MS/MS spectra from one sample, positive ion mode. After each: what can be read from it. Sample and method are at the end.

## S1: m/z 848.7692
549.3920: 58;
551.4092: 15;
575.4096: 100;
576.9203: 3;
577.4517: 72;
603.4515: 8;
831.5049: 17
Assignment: Tentative composition C53H102NO6+. Some main peaks are unassigned, so the spectrum may be mixed. It comes off at 1492 s.

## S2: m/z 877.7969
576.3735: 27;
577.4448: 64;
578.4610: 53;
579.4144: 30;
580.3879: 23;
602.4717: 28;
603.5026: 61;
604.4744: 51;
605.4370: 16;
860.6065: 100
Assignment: Tentative composition C55H106NO6+. What was isolated is the M+1 isotope of that ion. It comes off at 1489 s.

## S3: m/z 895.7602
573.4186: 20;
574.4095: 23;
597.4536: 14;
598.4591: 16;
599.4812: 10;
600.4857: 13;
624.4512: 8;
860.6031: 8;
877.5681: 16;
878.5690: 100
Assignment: Tentative composition C57H100NO6+. What was isolated is the M+1 isotope of that ion. It comes off at 1347 s.

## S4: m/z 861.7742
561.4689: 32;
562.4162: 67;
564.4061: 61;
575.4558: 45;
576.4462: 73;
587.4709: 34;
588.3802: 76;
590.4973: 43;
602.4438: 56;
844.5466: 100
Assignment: Tentative composition C54H102NO6+. What was isolated is the M+1 isotope of that ion. It comes off at 1465 s.

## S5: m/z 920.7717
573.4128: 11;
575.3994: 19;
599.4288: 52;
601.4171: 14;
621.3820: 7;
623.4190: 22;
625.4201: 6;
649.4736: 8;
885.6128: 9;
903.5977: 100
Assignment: Tentative composition C59H102NO6+. Some main peaks are unassigned, so the spectrum may be mixed. It comes off at 1357 s.

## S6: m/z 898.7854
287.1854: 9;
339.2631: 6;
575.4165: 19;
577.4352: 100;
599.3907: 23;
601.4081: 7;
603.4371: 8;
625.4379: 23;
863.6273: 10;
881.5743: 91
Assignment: Tentative composition C57H104NO6+. A better scan would help confirm this. Some main peaks are unassigned, so the spectrum may be mixed. It comes off at 1466 s.

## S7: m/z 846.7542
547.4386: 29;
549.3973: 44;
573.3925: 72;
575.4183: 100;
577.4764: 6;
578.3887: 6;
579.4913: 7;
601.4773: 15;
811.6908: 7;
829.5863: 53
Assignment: Tentative composition C53H100NO6+. A better scan would help confirm this. Some main peaks are unassigned, so the spectrum may be mixed. It comes off at 1415 s.

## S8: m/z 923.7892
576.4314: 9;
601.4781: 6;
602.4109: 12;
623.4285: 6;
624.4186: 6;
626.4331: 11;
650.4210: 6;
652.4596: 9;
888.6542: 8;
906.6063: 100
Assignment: Tentative composition C59H104NO6+. What was isolated is the M+1 isotope of that ion. It comes off at 1395 s.

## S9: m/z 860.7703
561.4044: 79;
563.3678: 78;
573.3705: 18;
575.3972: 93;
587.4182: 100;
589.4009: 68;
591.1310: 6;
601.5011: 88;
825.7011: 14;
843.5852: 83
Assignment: Tentative composition C54H102NO6+. A better scan would help confirm this. Some main peaks are unassigned, so the spectrum may be mixed. It comes off at 1457 s.

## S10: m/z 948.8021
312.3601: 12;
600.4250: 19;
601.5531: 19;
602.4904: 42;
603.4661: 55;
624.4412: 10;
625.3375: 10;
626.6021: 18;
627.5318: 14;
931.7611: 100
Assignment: Tentative composition C61H106NO6+. It comes off at 1374 s.
Assigned peaks: 312.3601: C21H46N+; 600.4250: C36H58NO6+; 601.5531: C40H73O3+; 602.4904: C41H64NO2+; 603.4661: C37H63O6+; 627.5318: C41H71O4+

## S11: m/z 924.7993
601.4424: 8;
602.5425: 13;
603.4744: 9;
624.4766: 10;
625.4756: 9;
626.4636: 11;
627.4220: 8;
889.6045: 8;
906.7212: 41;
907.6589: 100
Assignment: Tentative composition C59H106NO6+. Some main peaks are unassigned, so the spectrum may be mixed. It comes off at 1397 s.

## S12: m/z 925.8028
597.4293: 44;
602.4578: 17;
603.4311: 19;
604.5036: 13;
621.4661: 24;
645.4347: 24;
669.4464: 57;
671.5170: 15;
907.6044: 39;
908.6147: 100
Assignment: Tentative composition C59H106NO6+. What was isolated is the M+1 isotope of that ion. It comes off at 1405 s.

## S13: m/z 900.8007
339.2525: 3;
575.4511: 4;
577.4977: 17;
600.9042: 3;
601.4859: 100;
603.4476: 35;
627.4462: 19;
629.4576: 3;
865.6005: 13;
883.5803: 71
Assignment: Likely formula C57H102O6 ([M+NH4]+, ion C57H106NO6+). It comes off at 1510 s.

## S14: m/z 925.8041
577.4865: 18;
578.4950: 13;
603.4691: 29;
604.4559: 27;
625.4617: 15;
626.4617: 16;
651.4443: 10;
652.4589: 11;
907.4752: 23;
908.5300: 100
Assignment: Tentative composition C59H106NO6+. What was isolated is the M+1 isotope of that ion. It comes off at 1473 s.

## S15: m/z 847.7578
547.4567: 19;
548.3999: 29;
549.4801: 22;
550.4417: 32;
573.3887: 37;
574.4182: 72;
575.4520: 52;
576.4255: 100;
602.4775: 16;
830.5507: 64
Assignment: Tentative composition C53H100NO6+. What was isolated is the M+1 isotope of that ion. It comes off at 1416 s.

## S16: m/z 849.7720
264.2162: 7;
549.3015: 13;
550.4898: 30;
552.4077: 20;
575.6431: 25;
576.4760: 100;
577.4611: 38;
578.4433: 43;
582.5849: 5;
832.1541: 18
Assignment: Tentative composition C53H102NO6+. What was isolated is the M+1 isotope of that ion. It comes off at 1472 s.

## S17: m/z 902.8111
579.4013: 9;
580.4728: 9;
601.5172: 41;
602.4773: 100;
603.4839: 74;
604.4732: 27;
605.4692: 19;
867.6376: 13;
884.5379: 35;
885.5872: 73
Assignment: Tentative composition C57H108NO6+. Some main peaks are unassigned, so the spectrum may be mixed. It comes off at 1482 s.

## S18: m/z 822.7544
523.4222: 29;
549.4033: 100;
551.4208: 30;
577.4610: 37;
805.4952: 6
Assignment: Tentative composition C51H100NO6+. A better scan would help confirm this. Some main peaks are unassigned, so the spectrum may be mixed. It comes off at 1504 s.

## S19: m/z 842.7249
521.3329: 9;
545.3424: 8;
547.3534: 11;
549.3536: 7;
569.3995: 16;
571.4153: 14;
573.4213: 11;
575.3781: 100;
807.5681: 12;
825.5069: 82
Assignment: Tentative composition C51H97NNaO6+. This ion alone may not settle the call. Some main peaks are unassigned, so the spectrum may be mixed. It comes off at 1352 s.

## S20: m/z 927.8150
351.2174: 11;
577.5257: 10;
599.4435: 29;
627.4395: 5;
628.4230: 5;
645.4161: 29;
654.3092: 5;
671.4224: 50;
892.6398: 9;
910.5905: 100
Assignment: Tentative composition C59H108NO6+. What was isolated is the M+1 isotope of that ion. It comes off at 1460 s.

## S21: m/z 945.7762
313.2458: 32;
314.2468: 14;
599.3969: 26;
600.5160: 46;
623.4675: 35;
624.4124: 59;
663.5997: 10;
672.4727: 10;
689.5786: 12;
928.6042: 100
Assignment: Tentative composition C61H102NO6+. What was isolated is the M+1 isotope of that ion. It comes off at 1359 s.

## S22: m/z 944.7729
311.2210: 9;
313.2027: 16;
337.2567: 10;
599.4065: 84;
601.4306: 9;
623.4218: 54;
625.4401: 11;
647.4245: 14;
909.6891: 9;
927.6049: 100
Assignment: Tentative composition C61H102NO6+. A better scan would help confirm this. Some main peaks are unassigned, so the spectrum may be mixed. It comes off at 1346 s.

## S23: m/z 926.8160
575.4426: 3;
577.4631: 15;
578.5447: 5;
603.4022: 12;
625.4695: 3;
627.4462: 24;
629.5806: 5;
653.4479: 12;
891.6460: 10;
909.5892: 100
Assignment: Tentative composition C59H108NO6+. Some main peaks are unassigned, so the spectrum may be mixed. It comes off at 1514 s.

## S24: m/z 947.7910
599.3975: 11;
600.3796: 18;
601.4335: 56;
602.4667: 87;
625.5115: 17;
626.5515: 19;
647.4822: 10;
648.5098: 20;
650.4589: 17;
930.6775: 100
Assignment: Tentative composition C61H104NO6+. What was isolated is the M+1 isotope of that ion. It comes off at 1380 s.

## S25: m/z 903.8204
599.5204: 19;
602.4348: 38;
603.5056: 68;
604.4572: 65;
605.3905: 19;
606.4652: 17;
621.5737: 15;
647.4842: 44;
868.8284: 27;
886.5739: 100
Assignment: Tentative composition C57H108NO6+. What was isolated is the M+1 isotope of that ion. It comes off at 1498 s.

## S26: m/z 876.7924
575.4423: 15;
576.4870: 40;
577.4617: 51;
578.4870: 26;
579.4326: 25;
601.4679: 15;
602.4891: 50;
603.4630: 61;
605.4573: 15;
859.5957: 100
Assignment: Tentative composition C55H106NO6+. A better scan would help confirm this. Some main peaks are unassigned, so the spectrum may be mixed. It comes off at 1475 s.

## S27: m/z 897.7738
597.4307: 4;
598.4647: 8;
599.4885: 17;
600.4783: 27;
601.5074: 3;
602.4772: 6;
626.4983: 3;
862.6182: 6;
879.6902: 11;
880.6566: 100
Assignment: Tentative composition C57H102NO6+. What was isolated is the M+1 isotope of that ion. It comes off at 1378 s.

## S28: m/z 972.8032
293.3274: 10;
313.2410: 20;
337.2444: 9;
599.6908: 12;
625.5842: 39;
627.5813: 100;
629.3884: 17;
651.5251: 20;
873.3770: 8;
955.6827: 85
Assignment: Tentative composition C63H106NO6+. Class: Glycerolipids. It comes off at 1404 s.

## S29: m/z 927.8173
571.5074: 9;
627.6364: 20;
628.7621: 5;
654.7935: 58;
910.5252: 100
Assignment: Tentative composition C59H108NO6+. What was isolated is the M+1 isotope of that ion. It comes off at 1505 s.

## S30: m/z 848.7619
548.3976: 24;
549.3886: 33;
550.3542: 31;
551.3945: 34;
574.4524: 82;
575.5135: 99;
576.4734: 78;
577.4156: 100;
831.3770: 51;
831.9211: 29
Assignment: Tentative composition C53H100NO6+. What was isolated is the M+2 isotope of that ion. It comes off at 1426 s.

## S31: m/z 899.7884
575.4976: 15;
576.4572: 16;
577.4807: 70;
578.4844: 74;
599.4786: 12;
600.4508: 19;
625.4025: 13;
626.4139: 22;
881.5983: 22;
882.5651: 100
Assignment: Tentative composition C57H104NO6+. What was isolated is the M+1 isotope of that ion. It comes off at 1467 s.

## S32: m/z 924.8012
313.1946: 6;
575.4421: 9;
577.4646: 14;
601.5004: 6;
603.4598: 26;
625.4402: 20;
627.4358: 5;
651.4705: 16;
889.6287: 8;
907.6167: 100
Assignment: Tentative composition C59H106NO6+. A better scan would help confirm this. Some main peaks are unassigned, so the spectrum may be mixed. It comes off at 1465 s.

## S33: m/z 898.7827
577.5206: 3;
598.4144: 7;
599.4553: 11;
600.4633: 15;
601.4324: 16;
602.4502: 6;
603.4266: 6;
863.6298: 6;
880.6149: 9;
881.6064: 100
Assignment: Tentative composition C57H104NO6+. Some main peaks are unassigned, so the spectrum may be mixed. It comes off at 1385 s.

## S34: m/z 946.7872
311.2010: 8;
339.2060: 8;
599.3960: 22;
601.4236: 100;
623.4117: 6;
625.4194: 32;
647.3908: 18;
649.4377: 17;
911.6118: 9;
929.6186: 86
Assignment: Tentative composition C61H104NO6+. Some main peaks are unassigned, so the spectrum may be mixed. It comes off at 1377 s.

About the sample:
Organism or sample type: Mus musculus
Acquired on: LTQ-FT Thermo Scientific
Preparation in this study: Lipid droplets isolated from mouse liver, lipids extracted, diluted 1:50 for TG and 1:3 for phospholipids; reverse-phase C18 UHPLC (Hypersil GOLD) with positive ESI on LTQ-FT Ultra.
Sample: genotype: wild type; treatment: fed high-fat diet; method: TG positive mode LC-MS, LTQ ion trap; material: hepatocyte lipid droplets
Dataset: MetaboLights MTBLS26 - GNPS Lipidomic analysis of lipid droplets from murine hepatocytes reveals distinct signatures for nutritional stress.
Tags: murine
